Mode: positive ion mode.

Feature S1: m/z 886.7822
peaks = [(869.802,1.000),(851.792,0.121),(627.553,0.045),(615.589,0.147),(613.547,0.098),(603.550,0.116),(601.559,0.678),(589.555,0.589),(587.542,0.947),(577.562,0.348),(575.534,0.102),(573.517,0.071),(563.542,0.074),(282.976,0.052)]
Ion formula probably C56H104NO6+. Observed at 4027 s.

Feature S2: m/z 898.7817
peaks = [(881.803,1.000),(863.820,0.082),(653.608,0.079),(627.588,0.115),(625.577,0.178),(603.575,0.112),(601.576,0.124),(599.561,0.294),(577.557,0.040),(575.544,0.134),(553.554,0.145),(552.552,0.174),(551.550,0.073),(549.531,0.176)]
Ion formula probably C57H104NO6+. Observed at 4012 s.

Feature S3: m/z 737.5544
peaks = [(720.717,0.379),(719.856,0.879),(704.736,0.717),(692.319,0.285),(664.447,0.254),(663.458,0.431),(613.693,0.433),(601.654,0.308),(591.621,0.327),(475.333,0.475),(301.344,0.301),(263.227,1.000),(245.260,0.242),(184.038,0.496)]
Ion formula probably C42H78N2O6P+. A better scan would help confirm this. Observed at 3997 s.

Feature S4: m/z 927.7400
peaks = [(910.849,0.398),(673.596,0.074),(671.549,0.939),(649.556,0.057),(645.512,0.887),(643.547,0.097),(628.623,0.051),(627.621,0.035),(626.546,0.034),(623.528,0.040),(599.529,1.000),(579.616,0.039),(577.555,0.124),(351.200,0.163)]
Ion formula probably C61H99O6+. A better scan would help confirm this. Observed at 4021 s.

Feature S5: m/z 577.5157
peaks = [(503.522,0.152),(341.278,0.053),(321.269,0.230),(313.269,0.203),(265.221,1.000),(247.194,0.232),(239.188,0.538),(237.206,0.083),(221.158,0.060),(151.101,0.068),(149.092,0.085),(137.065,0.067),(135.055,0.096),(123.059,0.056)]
Ion formula probably C37H69O4+. A better scan would help confirm this. Observed at 4070 s.

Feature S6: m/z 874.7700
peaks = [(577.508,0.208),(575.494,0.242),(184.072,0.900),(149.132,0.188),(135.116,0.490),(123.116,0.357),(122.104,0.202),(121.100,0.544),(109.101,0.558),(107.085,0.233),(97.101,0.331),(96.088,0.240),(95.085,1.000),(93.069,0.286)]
Low-mass fragments fit 149.132 C11H17+, 135.116 C10H15+, 123.116 C9H15+, 121.100 C9H13+, 109.101 C8H13+, 107.085 C8H11+, 97.101 C7H13+, 95.085 C7H11+, 93.069 C7H9+. Observed at 3986 s.

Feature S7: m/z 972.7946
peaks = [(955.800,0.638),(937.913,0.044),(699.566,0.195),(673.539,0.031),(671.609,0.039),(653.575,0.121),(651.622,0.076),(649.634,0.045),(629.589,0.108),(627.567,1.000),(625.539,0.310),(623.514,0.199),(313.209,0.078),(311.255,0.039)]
Ion formula probably C63H106NO6+. Observed at 3985 s.
Fragment ions: 699.566: C48H75O3+; 629.589: C45H75N+•; 627.567: C42H75O3+; 625.539: C38H73O6+; 623.514: C45H67O+

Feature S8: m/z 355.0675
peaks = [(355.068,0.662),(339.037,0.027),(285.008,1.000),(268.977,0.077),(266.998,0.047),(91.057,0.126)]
Likely siloxane background ion. Observed at 3997 s.

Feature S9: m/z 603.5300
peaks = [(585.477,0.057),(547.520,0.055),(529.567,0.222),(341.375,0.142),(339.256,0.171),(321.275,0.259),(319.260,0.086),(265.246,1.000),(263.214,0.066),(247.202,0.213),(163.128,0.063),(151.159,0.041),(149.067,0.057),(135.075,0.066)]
Composition C39H71O4+; not identified further. A better scan would help confirm this. Much of the strong signal is not assigned to this ion. Observed at 4033 s.

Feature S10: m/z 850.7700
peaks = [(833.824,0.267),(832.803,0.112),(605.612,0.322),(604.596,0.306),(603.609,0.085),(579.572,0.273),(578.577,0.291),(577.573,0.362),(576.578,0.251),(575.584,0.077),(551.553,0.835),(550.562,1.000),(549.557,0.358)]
Ion formula probably C53H102NO6+. What was isolated is the M+2 isotope of that ion. Observed at 4045 s.

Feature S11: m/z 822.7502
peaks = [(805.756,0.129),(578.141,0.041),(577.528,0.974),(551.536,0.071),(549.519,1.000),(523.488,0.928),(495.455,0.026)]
Ion formula probably C51H100NO6+. Observed at 4046 s.

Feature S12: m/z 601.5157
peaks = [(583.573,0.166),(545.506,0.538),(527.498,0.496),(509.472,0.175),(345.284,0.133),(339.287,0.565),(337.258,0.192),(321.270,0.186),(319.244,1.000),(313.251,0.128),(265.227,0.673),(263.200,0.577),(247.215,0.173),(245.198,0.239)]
Ion formula probably C39H69O4+. Observed at 4072 s.

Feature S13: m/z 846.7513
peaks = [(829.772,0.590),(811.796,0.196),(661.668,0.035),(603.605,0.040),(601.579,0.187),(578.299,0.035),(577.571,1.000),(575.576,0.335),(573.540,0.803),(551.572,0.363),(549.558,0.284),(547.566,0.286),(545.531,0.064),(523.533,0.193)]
Ion formula probably C53H100NO6+. Observed at 4019 s.

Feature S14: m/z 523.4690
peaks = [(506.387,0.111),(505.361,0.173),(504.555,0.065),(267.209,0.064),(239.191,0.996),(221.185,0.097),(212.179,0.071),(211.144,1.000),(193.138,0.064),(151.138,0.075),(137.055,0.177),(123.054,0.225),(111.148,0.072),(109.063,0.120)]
Composition C33H63O4+; not identified further. A better scan would help confirm this. Observed at 3988 s.

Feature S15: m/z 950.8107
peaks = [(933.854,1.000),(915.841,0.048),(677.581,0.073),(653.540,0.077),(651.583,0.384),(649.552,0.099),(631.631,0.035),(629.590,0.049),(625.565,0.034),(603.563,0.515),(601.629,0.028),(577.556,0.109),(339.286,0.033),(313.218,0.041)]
Composition C61H108NO6+; not identified further. A better scan would help confirm this. Observed at 4057 s.

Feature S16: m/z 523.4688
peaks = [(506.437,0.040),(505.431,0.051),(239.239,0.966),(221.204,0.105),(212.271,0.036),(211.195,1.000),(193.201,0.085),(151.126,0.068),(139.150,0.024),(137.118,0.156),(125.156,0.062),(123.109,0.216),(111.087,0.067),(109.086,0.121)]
Composition C33H63O4+; not identified further. A better scan would help confirm this. Observed at 4065 s.

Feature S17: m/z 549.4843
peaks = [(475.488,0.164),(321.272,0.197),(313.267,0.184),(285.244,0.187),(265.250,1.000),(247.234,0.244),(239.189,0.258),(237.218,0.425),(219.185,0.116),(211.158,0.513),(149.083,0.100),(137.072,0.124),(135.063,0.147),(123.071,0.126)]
Composition C35H65O4+; not identified further. A better scan would help confirm this. Much of the strong signal is not assigned to this ion. Observed at 4051 s.

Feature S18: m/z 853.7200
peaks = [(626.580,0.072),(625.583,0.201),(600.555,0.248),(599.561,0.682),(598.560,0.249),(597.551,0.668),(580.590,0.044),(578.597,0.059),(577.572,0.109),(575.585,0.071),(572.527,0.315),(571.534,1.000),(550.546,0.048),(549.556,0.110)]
Composition C53H98NaO6+; not identified further. A better scan would help confirm this. Observed at 4063 s.

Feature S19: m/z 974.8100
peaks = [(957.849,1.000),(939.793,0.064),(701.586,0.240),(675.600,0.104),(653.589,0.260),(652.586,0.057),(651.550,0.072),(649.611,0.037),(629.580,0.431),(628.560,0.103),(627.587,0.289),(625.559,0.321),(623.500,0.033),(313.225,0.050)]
Ion formula probably C63H108NO6+. Observed at 4010 s.

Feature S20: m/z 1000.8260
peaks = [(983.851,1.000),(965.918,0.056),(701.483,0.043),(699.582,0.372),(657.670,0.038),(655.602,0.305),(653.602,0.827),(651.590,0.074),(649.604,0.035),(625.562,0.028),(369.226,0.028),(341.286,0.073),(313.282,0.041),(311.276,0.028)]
Ion formula probably C65H110NO6+. Observed at 4039 s.

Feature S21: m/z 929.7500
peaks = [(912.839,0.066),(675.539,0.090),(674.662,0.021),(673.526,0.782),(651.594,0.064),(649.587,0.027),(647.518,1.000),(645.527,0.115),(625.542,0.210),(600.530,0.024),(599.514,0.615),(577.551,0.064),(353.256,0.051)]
Ion formula probably C59H102NaO6+. Observed at 4054 s.
Fragment ions: 647.518: C38H72NaO6+

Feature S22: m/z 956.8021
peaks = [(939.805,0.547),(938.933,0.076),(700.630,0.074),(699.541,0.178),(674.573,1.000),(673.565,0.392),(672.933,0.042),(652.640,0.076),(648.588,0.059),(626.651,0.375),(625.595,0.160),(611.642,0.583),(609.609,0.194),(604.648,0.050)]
Ion formula probably C63H106NO5+. A better scan would help confirm this. Observed at 4048 s.

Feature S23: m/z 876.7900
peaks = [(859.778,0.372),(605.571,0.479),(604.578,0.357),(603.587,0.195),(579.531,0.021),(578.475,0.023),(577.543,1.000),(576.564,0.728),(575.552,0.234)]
Ion formula probably C55H104NO6+. What was isolated is the M+2 isotope of that ion. Observed at 4040 s.

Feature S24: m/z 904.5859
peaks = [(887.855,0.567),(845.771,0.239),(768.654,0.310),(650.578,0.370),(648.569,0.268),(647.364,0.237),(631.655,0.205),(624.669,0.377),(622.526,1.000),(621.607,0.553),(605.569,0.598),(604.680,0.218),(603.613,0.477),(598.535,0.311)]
Ion formula probably C47H87NO13P+. Observed at 4008 s.
Fragment ions: 648.569: C44H74NO2+; 598.535: C36H72NO5+

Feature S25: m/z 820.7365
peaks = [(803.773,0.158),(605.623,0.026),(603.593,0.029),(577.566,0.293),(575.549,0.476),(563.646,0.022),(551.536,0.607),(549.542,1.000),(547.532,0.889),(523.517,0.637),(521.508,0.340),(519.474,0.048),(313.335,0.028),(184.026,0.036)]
Ion formula probably C51H98NO6+. A better scan would help confirm this. Observed at 4014 s.

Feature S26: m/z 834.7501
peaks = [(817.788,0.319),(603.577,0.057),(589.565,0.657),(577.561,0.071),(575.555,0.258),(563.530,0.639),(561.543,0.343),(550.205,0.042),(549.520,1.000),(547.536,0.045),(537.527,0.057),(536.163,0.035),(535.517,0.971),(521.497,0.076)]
Composition C52H100NO6+; not identified further. A better scan would help confirm this. Observed at 4003 s.

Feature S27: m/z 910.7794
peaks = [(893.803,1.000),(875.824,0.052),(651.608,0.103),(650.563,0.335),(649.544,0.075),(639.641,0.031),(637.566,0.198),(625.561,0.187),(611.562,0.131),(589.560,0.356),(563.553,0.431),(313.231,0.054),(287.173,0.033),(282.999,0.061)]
Ion formula probably C58H104NO6+. Observed at 3995 s.

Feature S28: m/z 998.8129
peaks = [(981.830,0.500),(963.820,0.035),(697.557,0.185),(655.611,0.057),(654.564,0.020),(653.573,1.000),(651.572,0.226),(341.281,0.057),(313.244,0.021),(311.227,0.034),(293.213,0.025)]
Composition C65H108NO6+; not identified further. Class: Glycerolipids. A better scan would help confirm this. Observed at 4015 s.
Fragment ions: 653.573: C43H75NO3+•; 651.572: C47H73N+•; 341.281: C24H37O+

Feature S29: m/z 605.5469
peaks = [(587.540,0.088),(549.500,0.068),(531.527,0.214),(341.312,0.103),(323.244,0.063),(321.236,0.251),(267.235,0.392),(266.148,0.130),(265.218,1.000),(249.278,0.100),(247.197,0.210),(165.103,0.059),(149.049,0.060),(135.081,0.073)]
Composition C39H73O4+; not identified further. A better scan would help confirm this. Observed at 4006 s.

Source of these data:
Organism: Homo sapiens
Instrument: LTQ Orbitrap Velos
Preparation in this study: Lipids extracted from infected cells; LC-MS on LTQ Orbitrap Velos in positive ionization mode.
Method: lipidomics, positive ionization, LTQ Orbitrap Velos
Dose: MOI 5
Material: cells
Strain: 2B4
Time: 12 h post-infection
Treatment: icSARS-CoV infection
Study: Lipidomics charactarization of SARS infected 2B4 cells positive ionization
Tags: proteomics
